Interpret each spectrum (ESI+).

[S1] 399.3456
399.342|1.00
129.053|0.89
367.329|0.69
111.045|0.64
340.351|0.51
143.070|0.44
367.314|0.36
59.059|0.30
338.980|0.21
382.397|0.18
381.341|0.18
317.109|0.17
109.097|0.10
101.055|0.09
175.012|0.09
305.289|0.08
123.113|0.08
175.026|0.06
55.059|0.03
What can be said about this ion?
Tentative composition C24H47O4+. This scan alone may not settle the call. RT 325 s.

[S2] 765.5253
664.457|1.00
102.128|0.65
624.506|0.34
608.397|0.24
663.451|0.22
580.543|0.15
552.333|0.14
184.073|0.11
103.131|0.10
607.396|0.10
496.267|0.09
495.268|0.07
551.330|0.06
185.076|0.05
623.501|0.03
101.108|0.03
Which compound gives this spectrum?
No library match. No confident formula. Precursor loses C2H8NO4P to 624.506. Fragments with one fitting formula: 102.128 C6H16N+. RT 453 s.

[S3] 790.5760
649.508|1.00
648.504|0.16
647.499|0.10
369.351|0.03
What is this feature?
Tentative composition C46H81NO7P+. Class: Glycerophospholipids. (p = 0.82). RT 357 s.

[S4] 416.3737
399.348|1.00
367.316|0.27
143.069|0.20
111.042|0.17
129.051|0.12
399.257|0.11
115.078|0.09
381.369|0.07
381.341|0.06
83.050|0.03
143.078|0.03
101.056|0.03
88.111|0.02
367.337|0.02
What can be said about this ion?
Tentative composition C24H50NO4+. Another ion of the same compound would help confirm this. (p = 0.82). RT 325 s.
Peaks:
  m/z 399.348 C24H47O4+ (NH3 lost)

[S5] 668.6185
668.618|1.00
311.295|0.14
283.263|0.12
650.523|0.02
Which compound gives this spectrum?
Tentative composition C41H82NO5+. RT 435 s.
Peaks:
  m/z 668.618 precursor
  m/z 311.295 C20H39O2+
  m/z 283.263 C18H35O2+

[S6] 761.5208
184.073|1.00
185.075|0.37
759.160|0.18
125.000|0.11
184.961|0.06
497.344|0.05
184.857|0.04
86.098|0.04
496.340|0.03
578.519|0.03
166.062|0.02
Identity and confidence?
Likely the lipid SM 38:8;O3 (C43H73N2O7P, [M+H]+). (p = 0.75). RT 404 s.
Peaks:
  m/z 184.073 C5H15NO4P+
  m/z 125.000 C2H6O4P+

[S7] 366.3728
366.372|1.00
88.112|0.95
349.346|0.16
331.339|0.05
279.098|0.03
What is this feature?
[M+H]+ of C24H47NO; a weak lead is N-pentylnonadec-9-enamide, CCCCCCCCCC=CCCCCCCCC(=O)NCCCCC or something close to it. (p = 0.51). RT 322 s.
Ranked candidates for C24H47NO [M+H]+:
  N-pentylnonadec-9-enamide, CCCCCCCCCC=CCCCCCCCC(=O)NCCCCC 0.16
  something else 0.84
Peaks:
  m/z 366.372 precursor
  m/z 349.346 C24H45O+ (NH3 lost)
  m/z 88.112 C5H14N+

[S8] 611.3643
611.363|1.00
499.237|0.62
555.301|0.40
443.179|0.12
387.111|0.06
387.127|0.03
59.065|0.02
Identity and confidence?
Tentative composition C40H52O3P+. Class: Benzene and substituted derivatives. (p = 0.66). RT 361 s.
Ranked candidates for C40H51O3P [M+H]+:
  CC(C)(C)c1ccc(OP(Oc2ccc(-c3ccccc3)cc2)Oc2ccc(C(C)(C)C)cc2C(C)(C)C)c(C(C)(C)C)c1 (in silico) 0.10
  something else 0.90
Peaks:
  m/z 611.363 precursor
  m/z 555.301 C36H44O3P+ (C4H8 lost)
  m/z 499.237 C32H36O3P+

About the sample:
Sample origin: Mus musculus
This injection: method: positive mode; material: tibialis anterior skeletal muscle; health: muscular dystrophy model; genotype: mdx/mTR mutant
Data set: Metabolomics Workbench ST000753 - GNPS - Comparison of the metabolome and lipidome of wild type and mdx/mTR mice
Tags: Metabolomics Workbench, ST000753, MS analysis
